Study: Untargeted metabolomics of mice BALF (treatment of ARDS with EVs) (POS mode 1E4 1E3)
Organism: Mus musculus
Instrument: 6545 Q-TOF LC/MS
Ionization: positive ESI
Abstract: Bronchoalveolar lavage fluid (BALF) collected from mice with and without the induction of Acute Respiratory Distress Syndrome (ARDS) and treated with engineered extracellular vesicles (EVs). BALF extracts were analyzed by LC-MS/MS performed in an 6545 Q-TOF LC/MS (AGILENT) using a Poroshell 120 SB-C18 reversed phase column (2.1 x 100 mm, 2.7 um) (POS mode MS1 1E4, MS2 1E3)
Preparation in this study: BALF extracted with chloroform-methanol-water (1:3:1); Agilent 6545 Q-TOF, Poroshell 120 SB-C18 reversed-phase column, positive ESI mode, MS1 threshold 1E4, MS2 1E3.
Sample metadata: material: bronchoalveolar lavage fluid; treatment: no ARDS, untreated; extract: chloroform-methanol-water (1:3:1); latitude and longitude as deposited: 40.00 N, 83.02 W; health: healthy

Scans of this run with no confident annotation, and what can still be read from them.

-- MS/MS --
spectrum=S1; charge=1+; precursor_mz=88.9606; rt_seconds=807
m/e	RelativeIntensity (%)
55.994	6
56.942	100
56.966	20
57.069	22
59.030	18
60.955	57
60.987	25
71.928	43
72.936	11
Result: Reads as inorganic or metal-containing ion.

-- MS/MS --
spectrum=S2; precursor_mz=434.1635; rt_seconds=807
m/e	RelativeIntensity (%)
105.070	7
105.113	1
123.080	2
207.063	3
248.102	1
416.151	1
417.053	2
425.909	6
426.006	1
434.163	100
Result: Unknown.

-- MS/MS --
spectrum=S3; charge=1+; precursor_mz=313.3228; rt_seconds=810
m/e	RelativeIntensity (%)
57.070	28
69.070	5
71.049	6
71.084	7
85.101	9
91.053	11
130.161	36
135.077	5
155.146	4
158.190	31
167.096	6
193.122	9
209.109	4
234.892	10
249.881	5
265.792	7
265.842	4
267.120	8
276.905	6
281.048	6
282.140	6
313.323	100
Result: Unassigned.

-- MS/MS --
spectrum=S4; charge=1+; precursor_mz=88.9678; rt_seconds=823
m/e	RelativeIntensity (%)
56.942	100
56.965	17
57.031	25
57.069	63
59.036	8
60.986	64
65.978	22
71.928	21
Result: Reads as inorganic or metal-containing ion.

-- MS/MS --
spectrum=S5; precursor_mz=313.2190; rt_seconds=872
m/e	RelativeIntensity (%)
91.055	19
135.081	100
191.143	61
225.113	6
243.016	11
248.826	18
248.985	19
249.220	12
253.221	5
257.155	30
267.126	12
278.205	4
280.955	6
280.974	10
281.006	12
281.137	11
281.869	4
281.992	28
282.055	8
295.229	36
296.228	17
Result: Mass differences fit C4H8 to 257.155.

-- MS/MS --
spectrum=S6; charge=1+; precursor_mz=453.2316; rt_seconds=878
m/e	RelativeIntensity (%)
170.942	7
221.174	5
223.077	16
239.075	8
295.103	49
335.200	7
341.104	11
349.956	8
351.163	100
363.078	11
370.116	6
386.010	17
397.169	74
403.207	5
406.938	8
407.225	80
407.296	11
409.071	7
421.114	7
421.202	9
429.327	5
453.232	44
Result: Ranked ion formulas (unconfirmed): C27H34ClN2O2+, score 0.25; C26H34N2O3P+, score 0.14. Mass differences fit CH2O2 to 407.225.

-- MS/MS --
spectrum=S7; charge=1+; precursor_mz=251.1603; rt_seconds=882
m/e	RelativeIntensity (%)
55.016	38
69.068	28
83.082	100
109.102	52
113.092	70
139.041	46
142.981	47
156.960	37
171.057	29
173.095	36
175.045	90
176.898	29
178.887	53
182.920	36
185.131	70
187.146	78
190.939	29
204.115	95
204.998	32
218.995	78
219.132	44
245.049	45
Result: Mass differences fit CH4O to 219.132.

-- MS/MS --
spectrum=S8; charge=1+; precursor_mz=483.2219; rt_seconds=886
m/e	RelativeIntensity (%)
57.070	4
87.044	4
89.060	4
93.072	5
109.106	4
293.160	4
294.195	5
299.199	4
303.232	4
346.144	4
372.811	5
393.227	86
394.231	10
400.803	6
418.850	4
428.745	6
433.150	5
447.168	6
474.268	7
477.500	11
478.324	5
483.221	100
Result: Ranked ion formulas (unconfirmed): C22H36NaO10+, score 0.10.

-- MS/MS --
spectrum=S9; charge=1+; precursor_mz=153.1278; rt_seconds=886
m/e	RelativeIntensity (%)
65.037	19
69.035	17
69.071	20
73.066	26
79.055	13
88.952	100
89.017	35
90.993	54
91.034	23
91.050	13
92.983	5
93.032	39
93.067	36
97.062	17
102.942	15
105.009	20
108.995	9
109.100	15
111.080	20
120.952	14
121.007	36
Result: Ion formula probably C10H17O+. Some main peaks are unassigned, so the spectrum may be mixed.

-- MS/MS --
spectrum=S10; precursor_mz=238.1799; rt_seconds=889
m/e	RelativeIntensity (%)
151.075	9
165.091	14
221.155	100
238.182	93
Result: Ion formula probably C14H24NO2+. This scan alone may not settle the call.

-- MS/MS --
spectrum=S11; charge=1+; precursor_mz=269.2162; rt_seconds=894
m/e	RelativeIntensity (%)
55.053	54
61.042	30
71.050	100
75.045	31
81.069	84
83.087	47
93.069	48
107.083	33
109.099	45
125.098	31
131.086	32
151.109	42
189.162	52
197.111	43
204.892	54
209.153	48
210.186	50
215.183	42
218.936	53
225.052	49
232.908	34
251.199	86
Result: Mass differences fit 3 H2O to 215.183.

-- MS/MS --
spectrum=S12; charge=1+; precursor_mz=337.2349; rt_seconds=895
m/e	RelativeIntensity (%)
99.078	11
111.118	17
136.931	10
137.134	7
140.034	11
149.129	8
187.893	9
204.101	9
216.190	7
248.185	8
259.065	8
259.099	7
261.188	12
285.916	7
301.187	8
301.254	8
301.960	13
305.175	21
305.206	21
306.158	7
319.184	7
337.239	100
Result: Unknown.

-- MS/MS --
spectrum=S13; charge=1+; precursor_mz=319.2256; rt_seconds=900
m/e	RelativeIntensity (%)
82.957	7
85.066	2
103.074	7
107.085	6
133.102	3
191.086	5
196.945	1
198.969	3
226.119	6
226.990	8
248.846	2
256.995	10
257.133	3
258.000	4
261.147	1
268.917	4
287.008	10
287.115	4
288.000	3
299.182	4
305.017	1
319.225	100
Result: Not annotated.

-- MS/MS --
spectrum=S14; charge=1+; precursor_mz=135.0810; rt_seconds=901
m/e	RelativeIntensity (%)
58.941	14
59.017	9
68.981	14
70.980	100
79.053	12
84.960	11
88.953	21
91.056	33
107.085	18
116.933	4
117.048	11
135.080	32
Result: Ion formula probably C9H11O+. May be an in-source fragment. Some main peaks are unassigned, so the spectrum may be mixed.

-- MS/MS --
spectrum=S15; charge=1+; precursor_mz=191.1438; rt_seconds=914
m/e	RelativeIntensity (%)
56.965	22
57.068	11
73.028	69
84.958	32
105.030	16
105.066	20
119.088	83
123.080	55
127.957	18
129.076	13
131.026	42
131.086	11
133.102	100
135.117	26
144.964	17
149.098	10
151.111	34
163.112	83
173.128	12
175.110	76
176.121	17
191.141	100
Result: Mass differences fit C2H4 to 163.112, C5H8 to 123.080.

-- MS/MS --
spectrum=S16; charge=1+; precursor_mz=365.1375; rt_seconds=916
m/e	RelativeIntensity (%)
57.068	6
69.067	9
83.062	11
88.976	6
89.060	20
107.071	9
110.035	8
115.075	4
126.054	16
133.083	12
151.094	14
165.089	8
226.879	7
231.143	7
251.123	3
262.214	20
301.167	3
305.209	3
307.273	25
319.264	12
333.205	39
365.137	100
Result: Ion formula probably C20H22NaO5+. Another ion of the same compound would help confirm this.

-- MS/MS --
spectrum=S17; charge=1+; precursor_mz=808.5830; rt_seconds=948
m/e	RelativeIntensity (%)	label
70.065	6	C4H8N+
86.094	11
94.074	5
103.077	4
135.116	6
146.982	16	C2H5NaO4P+
184.074	100
185.075	8
186.077	4
478.329	8
552.249	6
603.533	4
625.517	15
628.269	4
749.510	26	C41H75NaO8P+ (C3H9N lost)
808.583	55	C44H84NNaO8P+ precursor
Result: Ion formula probably C44H84NNaO8P+. Another ion of the same compound would help confirm this.

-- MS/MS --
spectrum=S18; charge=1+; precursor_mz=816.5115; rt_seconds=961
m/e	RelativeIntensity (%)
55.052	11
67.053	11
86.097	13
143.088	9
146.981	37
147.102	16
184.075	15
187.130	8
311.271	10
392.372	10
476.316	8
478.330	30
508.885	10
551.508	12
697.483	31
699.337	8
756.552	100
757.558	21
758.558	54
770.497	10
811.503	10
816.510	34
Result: Unassigned.

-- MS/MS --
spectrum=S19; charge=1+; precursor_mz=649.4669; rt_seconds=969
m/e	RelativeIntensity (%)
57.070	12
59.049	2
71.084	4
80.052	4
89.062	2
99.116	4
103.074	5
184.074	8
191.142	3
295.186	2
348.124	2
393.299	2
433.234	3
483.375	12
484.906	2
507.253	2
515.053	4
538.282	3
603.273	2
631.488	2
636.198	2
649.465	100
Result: No confident match or formula.

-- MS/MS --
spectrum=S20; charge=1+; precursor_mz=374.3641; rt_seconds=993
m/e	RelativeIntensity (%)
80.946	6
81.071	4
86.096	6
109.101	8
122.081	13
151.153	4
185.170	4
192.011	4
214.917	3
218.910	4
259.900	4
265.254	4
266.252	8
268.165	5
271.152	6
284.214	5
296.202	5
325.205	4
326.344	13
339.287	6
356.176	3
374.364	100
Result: Ion formula probably C22H48NO3+. This scan alone may not settle the call.

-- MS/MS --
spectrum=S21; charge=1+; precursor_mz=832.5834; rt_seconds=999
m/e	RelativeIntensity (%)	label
79.054	19	C6H7+
86.095	17
146.982	49	C2H5NaO4P+
147.118	10	C11H15+
177.109	9
184.072	27	C9H12O4+•
281.062	9
378.186	20
489.233	9
502.332	9	C26H49NO6P+
503.321	8
553.254	8
627.538	12
649.518	68
650.531	9
697.480	8
722.482	9
728.523	12
756.555	12
773.506	90	C43H75NaO8P+ (C3H9N lost)
774.527	8
832.584	100	C46H84NNaO8P+ precursor
Result: Ion formula probably C46H84NNaO8P+.

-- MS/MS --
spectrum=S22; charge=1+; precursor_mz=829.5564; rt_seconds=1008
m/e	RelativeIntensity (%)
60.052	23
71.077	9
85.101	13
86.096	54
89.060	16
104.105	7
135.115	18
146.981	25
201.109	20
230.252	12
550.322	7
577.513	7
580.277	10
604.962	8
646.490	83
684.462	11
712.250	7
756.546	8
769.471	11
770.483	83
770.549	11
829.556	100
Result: A weak lead: PC 38:6, C46H80NO8P, [M+Na]+. What was isolated is the M+1 isotope of that ion.
